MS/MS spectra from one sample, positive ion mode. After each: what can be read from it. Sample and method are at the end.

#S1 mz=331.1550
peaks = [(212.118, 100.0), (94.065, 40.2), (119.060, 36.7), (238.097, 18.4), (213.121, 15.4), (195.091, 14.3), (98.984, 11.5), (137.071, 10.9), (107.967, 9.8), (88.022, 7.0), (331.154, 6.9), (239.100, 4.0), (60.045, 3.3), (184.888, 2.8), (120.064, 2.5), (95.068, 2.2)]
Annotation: Ion formula probably C20H19N4O+. Likely class: Benzene and substituted derivatives. Confidence 0.69. Retention time: 0.1 min.
Possible structures for C20H18N4O [M+H]+ (probability): 1-(N,N'-diphenylcarbamimidoyl)-3-phenylurea, O=C(NC(=Nc1ccccc1)Nc1ccccc1)Nc1ccccc1 (0.34); something else (0.66)
Assigned peaks: m/z 94.065 C6H8N+; m/z 119.060 C7H7N2+; m/z 137.071 C7H9N2O+; m/z 195.091 C13H11N2+; m/z 212.118 C13H14N3+; m/z 238.097 C14H12N3O+ loss of C6H7N; m/z 331.154 C20H19N4O+ (precursor)

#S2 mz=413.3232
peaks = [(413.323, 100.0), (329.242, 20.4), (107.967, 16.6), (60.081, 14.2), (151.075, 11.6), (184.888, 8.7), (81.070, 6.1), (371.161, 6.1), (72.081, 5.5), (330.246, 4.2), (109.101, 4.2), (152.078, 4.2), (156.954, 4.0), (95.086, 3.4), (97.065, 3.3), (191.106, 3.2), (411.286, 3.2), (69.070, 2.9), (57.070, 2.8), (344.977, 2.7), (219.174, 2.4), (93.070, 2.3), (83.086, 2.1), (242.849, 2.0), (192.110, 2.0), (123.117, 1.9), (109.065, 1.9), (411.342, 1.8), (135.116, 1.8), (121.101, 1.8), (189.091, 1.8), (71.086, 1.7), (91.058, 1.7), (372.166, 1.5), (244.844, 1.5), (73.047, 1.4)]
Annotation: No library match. Formula: undetermined. Low-mass fragments fit 123.117 C9H15+, 121.101 C9H13+, 109.101 C8H13+, 109.065 C7H9O+, 97.065 C6H9O+, 95.086 C7H11+, 93.070 C7H9+, 83.086 C6H11+, 81.070 C6H9+, 69.070 C5H9+, 57.070 C4H9+. Retention time: 0.1 min.

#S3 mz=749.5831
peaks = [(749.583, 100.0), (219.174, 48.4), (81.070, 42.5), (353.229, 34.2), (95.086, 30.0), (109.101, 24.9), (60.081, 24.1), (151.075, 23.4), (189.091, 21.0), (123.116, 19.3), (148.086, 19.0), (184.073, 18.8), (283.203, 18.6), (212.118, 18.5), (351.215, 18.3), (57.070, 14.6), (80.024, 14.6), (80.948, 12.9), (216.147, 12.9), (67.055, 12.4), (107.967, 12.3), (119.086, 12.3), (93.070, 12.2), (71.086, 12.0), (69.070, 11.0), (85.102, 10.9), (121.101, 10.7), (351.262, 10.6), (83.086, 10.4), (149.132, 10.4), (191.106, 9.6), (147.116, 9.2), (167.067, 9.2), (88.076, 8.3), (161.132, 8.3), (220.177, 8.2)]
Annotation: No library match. Formula: undetermined. Low-mass fragments fit 161.132 C12H17+, 149.132 C11H17+, 121.101 C9H13+, 119.086 C9H11+, 109.101 C8H13+, 95.086 C7H11+, 93.070 C7H9+, 88.076 C4H10NO+, 83.086 C6H11+, 81.070 C6H9+, 71.086 C5H11+, 69.070 C5H9+, 67.055 C5H7+, 60.081 C3H10N+. Retention time: 0.1 min.

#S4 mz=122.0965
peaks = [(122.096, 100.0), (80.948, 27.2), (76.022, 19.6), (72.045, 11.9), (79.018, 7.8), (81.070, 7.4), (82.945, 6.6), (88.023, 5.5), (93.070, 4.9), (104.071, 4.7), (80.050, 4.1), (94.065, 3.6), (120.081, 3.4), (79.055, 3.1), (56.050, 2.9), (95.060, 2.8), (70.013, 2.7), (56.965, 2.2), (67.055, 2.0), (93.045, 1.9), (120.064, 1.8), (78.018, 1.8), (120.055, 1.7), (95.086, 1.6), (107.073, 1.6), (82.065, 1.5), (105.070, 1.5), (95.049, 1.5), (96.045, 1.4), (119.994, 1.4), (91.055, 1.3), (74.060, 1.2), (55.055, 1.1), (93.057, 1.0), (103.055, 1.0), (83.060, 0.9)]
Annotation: Ion formula probably C8H12N+. This spectrum alone may not be enough to confirm it. Retention time: 0.1 min.

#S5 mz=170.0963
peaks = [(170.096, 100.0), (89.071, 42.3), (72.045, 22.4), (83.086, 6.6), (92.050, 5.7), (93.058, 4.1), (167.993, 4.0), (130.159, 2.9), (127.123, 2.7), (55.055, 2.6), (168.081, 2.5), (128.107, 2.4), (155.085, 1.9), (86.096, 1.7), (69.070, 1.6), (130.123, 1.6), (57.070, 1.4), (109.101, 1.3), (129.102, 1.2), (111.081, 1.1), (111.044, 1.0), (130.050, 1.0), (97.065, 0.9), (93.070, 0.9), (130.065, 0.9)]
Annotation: Composition C12H12N+; not identified further. Retention time: 0.1 min.

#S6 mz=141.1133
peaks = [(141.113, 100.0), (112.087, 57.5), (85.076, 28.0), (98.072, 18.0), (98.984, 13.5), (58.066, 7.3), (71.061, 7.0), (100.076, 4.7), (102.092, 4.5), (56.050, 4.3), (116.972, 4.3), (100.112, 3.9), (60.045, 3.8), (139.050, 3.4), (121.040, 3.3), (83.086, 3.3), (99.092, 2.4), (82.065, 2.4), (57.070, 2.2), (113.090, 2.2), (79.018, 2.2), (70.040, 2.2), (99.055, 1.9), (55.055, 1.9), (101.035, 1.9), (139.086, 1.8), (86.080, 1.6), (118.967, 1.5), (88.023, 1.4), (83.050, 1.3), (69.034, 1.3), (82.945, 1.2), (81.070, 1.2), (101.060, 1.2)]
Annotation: [M+H]+ of C6H12N4, probably Methenamine, C1N2CN3CN1CN(C2)C3. Likely class: Diazinanes. Confidence 0.85. Retention time: 0.1 min.
Possible structures for C6H12N4 [M+H]+ (probability): Methenamine, C1N2CN3CN1CN(C2)C3 (0.85); something else (0.15)
Assigned peaks: m/z 56.050 C3H6N+ loss of C3H7N3; m/z 58.066 C3H8N+ loss of C3H5N3; m/z 71.061 C3H7N2+ loss of C3H6N2; m/z 82.065 C5H8N+ loss of CH5N3; m/z 85.076 C4H9N2+ loss of C2H4N2; m/z 98.072 C4H8N3+ loss of C2H5N; m/z 99.092 C5H11N2+ loss of CH2N2; m/z 112.087 C5H10N3+ loss of CH3N; m/z 141.113 C6H13N4+ (precursor)

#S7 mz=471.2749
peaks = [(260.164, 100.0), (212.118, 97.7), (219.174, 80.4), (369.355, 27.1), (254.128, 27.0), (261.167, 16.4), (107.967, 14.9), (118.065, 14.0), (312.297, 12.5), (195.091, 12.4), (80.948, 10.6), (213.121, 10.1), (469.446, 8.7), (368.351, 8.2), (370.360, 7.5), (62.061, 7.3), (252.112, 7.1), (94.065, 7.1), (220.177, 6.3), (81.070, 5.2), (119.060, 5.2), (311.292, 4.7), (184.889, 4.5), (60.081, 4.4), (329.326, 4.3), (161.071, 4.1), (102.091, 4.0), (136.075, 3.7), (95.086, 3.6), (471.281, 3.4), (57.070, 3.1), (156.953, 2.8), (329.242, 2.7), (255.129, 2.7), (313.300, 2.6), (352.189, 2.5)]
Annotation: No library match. Formula: undetermined. Low-mass fragments fit 119.060 C7H7N2+, 118.065 C8H8N+, 94.065 C6H8N+, 81.070 C6H9+. Retention time: 0.2 min.

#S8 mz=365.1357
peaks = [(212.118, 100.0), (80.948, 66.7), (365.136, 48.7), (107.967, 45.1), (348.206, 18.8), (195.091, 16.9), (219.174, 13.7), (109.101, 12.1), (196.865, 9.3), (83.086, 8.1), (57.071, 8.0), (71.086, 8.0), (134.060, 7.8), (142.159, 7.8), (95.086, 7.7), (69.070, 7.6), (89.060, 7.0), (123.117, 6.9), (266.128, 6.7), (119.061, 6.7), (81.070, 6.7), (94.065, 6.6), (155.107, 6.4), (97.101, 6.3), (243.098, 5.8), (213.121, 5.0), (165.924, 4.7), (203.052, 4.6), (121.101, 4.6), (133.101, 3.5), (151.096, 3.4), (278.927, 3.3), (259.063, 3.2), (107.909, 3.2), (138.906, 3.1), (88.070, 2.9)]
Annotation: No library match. Formula: undetermined. Low-mass fragments fit 155.107 C9H15O2+, 142.159 C9H20N+, 134.060 C8H8NO+, 123.117 C9H15+, 119.061 C7H7N2+, 109.101 C8H13+, 97.101 C7H13+, 95.086 C7H11+, 94.065 C6H8N+, 89.060 C4H9O2+, 83.086 C6H11+, 81.070 C6H9+, 71.086 C5H11+, 69.070 C5H9+. Retention time: 0.2 min.

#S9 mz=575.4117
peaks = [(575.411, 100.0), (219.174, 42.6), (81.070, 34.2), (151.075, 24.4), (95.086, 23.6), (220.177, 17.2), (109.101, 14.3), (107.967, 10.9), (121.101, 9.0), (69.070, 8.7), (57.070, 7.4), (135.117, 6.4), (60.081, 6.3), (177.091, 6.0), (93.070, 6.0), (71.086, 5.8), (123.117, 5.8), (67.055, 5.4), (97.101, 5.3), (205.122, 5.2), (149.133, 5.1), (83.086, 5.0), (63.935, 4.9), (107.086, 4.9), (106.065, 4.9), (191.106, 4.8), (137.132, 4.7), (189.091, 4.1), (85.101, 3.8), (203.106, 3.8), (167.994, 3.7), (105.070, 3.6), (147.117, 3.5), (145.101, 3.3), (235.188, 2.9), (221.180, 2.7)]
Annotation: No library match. Formula: undetermined. Low-mass fragments fit 149.133 C11H17+, 147.117 C11H15+, 135.117 C10H15+, 123.117 C9H15+, 121.101 C9H13+, 109.101 C8H13+, 107.086 C8H11+, 106.065 C7H8N+, 105.070 C8H9+, 97.101 C7H13+, 95.086 C7H11+, 93.070 C7H9+, 85.101 C6H13+, 83.086 C6H11+, 81.070 C6H9+, 71.086 C5H11+, 69.070 C5H9+, 67.055 C5H7+, 60.081 C3H10N+. Retention time: 0.2 min.

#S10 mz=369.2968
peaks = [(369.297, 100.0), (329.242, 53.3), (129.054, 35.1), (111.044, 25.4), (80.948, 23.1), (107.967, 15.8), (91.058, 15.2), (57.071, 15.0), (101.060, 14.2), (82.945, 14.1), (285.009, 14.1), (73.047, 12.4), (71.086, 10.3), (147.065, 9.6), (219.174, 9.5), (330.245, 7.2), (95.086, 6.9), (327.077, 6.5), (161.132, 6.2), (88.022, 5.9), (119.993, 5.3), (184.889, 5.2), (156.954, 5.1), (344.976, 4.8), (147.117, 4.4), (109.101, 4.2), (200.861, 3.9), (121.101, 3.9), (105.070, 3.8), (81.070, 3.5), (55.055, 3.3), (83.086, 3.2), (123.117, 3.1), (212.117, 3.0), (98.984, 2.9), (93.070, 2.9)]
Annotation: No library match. Formula: undetermined. Low-mass fragments fit 161.132 C12H17+, 147.117 C11H15+, 147.065 C6H11O4+, 129.054 C6H9O3+, 123.117 C9H15+, 121.101 C9H13+, 111.044 C6H7O2+, 109.101 C8H13+, 105.070 C8H9+, 101.060 C5H9O2+, 95.086 C7H11+, 93.070 C7H9+, 83.086 C6H11+, 81.070 C6H9+, 71.086 C5H11+. Retention time: 0.2 min.

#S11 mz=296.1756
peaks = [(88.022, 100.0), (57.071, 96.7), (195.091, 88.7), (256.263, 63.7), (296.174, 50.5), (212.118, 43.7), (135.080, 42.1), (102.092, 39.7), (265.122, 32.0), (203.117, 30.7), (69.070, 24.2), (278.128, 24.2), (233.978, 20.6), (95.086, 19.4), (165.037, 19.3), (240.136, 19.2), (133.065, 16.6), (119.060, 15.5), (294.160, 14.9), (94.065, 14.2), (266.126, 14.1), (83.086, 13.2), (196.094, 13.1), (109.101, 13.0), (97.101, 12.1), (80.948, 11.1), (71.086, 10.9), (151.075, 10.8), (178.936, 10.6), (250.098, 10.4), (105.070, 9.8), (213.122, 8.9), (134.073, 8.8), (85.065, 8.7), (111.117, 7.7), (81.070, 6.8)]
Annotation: Likely formula C18H21N3O ([M+H]+, ion C18H22N3O+). Confidence 0.81. Retention time: 0.2 min.
Possible structures for C18H21N3O [M+H]+ (probability): CC(C)(C)C(=O)NC(=Nc1ccccc1)Nc1ccccc1 (in silico) (0.16); something else (0.84)
Assigned peaks: m/z 57.071 C4H9+; m/z 69.070 C5H9+; m/z 71.086 C5H11+; m/z 81.070 C6H9+; m/z 83.086 C6H11+; m/z 85.065 C5H9O+; m/z 94.065 C6H8N+; m/z 95.086 C7H11+; m/z 97.101 C7H13+; m/z 102.092 C5H12NO+; m/z 105.070 C8H9+; m/z 109.101 C8H13+; m/z 111.117 C8H15+; m/z 119.060 C7H7N2+; m/z 133.065 C9H9O+; m/z 135.080 C9H11O+; m/z 151.075 C7H9N3O+•; m/z 195.091 C13H11N2+; m/z 203.117 C12H15N2O+ loss of C6H7N; m/z 212.118 C13H14N3+ loss of C5H8O; m/z 296.174 C18H22N3O+ (precursor)

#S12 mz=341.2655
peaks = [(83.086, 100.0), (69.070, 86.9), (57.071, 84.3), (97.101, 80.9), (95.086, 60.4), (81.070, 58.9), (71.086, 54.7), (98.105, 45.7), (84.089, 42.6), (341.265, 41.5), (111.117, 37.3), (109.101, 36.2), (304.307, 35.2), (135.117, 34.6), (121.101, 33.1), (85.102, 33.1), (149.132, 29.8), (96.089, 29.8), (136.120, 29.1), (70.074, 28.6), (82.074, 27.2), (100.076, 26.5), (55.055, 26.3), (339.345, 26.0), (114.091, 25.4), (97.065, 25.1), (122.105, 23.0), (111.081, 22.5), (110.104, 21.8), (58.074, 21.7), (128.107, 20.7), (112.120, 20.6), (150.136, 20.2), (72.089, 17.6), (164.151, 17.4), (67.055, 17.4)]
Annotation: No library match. Formula: undetermined. Low-mass fragments fit 135.117 C10H15+, 128.107 C7H14NO+, 121.101 C9H13+, 114.091 C6H12NO+, 111.117 C8H15+, 111.081 C7H11O+, 109.101 C8H13+, 100.076 C5H10NO+, 97.101 C7H13+, 97.065 C6H9O+, 95.086 C7H11+, 85.102 C6H13+, 83.086 C6H11+, 81.070 C6H9+, 71.086 C5H11+, 69.070 C5H9+. Retention time: 0.2 min.

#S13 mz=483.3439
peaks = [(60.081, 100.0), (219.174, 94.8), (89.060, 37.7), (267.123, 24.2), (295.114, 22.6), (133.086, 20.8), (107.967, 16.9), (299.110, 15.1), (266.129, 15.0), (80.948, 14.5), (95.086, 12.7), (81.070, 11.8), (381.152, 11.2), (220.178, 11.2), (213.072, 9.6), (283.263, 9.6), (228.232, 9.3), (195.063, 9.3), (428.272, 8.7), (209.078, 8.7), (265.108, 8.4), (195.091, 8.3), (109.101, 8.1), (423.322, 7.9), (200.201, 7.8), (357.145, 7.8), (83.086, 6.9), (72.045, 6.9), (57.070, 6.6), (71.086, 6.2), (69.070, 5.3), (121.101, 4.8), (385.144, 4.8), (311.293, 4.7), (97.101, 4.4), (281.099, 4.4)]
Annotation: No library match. Formula: undetermined. Low-mass fragments fit 133.086 C6H13O3+, 109.101 C8H13+, 95.086 C7H11+, 89.060 C4H9O2+, 83.086 C6H11+, 81.070 C6H9+, 72.045 C3H6NO+, 71.086 C5H11+, 69.070 C5H9+. Often a marker: 133.086 (polyethylene glycol unit), 89.060 (polyethylene glycol unit); isomers are possible. Retention time: 0.2 min.

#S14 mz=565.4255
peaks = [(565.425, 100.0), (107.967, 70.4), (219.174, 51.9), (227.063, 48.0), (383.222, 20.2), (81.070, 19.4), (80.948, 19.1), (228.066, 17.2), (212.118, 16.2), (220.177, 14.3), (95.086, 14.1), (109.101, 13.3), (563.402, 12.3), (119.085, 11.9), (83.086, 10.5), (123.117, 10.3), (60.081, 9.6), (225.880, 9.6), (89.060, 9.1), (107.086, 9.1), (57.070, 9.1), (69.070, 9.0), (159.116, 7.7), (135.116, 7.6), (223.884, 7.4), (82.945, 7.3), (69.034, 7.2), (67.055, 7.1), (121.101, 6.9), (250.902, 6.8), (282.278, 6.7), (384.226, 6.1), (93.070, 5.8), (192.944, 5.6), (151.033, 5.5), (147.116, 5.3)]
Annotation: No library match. Formula: undetermined. Low-mass fragments fit 123.117 C9H15+, 121.101 C9H13+, 119.085 C9H11+, 109.101 C8H13+, 107.086 C8H11+, 95.086 C7H11+, 93.070 C7H9+, 89.060 C4H9O2+, 83.086 C6H11+, 81.070 C6H9+, 69.070 C5H9+, 67.055 C5H7+. Retention time: 0.2 min.

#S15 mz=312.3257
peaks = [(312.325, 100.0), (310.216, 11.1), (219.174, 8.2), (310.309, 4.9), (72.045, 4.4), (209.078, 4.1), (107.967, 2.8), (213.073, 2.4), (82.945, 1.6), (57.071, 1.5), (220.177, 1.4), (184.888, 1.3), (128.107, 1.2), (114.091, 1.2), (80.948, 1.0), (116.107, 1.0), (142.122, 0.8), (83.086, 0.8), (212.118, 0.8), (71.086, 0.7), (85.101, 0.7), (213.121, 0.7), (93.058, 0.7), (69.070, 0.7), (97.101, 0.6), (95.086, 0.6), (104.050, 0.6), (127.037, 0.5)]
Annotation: Ion formula probably C20H42NO+. Retention time: 0.2 min.

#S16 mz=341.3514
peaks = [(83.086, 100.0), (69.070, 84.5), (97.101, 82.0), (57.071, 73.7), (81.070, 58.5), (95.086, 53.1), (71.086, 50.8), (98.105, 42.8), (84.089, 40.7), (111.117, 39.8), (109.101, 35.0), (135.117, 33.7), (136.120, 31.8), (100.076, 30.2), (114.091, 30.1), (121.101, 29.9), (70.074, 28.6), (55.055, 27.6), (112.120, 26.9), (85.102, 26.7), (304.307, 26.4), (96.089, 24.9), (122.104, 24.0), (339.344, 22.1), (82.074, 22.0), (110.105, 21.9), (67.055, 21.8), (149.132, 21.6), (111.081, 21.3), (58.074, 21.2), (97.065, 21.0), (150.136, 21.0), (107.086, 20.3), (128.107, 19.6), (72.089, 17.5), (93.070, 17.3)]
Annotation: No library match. Formula: undetermined. Low-mass fragments fit 135.117 C10H15+, 128.107 C7H14NO+, 121.101 C9H13+, 114.091 C6H12NO+, 111.117 C8H15+, 111.081 C7H11O+, 109.101 C8H13+, 107.086 C8H11+, 100.076 C5H10NO+, 97.101 C7H13+, 97.065 C6H9O+, 95.086 C7H11+, 93.070 C7H9+, 85.102 C6H13+, 83.086 C6H11+, 81.070 C6H9+, 71.086 C5H11+, 69.070 C5H9+, 67.055 C5H7+. Retention time: 0.2 min.

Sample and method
Species: Nelumbo nucifera
MS platform: Q Exactive
Study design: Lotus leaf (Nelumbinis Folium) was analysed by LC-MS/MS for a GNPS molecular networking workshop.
Material: leaf
Method: Q Exactive
Dataset: Workshop molecular network
